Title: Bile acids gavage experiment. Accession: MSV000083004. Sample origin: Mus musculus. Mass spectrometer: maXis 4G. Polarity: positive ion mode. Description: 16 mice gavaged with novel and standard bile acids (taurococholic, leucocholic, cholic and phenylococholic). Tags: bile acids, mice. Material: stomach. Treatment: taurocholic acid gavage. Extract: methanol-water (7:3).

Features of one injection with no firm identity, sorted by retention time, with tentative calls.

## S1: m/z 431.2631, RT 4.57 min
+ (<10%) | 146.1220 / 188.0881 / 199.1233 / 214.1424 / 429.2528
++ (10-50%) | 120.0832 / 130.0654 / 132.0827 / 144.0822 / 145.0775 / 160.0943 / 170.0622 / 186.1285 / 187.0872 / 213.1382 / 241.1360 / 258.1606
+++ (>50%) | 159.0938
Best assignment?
Ion C23H35N4O4+, likely [M+H]+ of C23H34N4O4; structure open.

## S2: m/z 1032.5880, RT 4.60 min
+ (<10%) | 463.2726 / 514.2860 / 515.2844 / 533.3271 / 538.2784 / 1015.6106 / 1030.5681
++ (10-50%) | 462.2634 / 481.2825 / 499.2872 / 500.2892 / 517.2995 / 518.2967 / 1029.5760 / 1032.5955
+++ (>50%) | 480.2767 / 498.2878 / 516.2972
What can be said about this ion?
Composition C52H91N2O14S2+; not identified further. What was isolated is the M+1 isotope of that ion. (p = 0.93)

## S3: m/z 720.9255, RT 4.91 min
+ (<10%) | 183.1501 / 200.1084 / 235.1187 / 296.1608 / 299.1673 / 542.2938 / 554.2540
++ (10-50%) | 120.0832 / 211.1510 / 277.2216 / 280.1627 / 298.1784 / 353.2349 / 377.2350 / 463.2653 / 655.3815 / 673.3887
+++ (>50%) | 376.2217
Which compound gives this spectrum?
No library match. No confident formula.

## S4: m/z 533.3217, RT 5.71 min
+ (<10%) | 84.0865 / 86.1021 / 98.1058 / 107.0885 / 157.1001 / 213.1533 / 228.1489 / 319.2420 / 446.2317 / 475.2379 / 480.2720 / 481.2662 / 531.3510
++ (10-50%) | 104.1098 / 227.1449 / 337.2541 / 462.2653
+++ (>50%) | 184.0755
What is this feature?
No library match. No confident formula.

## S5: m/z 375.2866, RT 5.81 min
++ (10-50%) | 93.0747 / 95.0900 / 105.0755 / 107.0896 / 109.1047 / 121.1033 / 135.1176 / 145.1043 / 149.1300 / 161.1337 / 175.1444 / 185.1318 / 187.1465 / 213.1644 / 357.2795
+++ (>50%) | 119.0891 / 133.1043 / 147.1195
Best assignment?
Composition C24H39O3+; not identified further. Much of the strong signal is not assigned to this ion.

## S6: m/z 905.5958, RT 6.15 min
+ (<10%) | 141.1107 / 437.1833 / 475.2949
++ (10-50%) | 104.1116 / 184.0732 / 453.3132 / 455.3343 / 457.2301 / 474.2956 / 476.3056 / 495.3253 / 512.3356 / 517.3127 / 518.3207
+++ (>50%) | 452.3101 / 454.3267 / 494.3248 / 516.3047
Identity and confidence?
Best ion formula, uncertain: C50H86N2O10P+.

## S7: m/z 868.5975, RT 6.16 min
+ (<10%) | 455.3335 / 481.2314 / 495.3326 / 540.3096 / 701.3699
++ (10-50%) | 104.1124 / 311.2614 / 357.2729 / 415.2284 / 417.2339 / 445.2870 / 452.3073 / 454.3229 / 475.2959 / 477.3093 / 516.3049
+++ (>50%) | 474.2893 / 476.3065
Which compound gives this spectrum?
Best ion formula, uncertain: C50H84NaO10+. What was isolated is the M+1 isotope of that ion. (p = 0.73)

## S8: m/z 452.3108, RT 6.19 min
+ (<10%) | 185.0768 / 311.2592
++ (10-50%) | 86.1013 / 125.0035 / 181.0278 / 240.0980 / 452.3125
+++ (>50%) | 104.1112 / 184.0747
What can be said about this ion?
Composition C22H47NO6P+; not identified further. A better scan would help confirm this.

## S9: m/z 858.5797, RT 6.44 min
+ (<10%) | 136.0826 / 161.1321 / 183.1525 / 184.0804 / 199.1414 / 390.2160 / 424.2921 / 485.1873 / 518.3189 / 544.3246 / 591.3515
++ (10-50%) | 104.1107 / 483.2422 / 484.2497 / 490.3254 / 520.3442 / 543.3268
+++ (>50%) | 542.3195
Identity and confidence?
Best ion formula, uncertain: C46H85NO11P+. A better scan would help confirm this.

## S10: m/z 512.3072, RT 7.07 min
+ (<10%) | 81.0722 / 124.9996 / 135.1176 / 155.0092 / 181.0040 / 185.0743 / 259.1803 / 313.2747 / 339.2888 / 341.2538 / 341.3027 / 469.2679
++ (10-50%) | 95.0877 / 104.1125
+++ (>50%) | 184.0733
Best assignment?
Best ion formula, uncertain: C25H48NNaO6P+. Another ion of the same compound would help confirm this. (p = 0.73).
Annotated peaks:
135.1176 C10H15+
313.2747 C19H37O3+ (loss of C6H11NNaO3P)
469.2679 C23H43NaO6P+ (loss of C2H5N)

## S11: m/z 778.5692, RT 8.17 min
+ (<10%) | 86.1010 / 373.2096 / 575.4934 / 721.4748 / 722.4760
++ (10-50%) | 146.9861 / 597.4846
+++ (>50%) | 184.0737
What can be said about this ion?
Best ion formula, uncertain: C45H81NO7P+. A better scan would help confirm this. (p = 0.69).
Annotated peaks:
184.0737 C5H15NO4P+
597.4846 C32H70O7P+ (loss of C13H11N)

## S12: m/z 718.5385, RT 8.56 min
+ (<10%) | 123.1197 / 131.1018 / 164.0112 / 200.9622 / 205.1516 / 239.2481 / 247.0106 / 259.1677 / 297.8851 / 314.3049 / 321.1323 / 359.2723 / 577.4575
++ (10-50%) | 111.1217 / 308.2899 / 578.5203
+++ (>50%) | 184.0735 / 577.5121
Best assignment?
Composition C39H77NO8P+; not identified further. A better scan would help confirm this. (p = 0.91).
Annotated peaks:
164.0112 C4H7NO4P+
184.0735 C5H15NO4P+
314.3049 C19H40NO2+
577.4575 C32H66O6P+ (loss of C7H11NO2)

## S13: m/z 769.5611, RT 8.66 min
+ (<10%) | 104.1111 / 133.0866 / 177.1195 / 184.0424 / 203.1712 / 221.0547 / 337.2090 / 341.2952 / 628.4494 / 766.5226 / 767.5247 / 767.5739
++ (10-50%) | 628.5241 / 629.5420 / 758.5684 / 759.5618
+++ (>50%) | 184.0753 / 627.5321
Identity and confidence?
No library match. No confident formula. By mass alone: 133.0866 C6H13O3+.

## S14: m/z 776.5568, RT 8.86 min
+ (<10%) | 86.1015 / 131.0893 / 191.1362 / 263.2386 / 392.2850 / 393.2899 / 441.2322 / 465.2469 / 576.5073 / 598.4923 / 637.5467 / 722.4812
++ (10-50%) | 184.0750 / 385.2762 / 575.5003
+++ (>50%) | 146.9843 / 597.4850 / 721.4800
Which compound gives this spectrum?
Best ion formula, uncertain: C45H79NO7P+. This spectrum alone may not be enough to confirm it. (p = 0.53).
Annotated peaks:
146.9843 C4H4O4P+
184.0750 C12H10NO+
263.2386 C18H31O+
597.4850 C32H70O7P+ (loss of C13H9N)

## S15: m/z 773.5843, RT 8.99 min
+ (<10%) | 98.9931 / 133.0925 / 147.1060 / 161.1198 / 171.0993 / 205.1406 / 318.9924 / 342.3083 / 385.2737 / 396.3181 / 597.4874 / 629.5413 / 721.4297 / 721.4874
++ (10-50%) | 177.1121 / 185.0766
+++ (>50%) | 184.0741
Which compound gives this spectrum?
Best ion formula, uncertain: C43H83NO8P+.
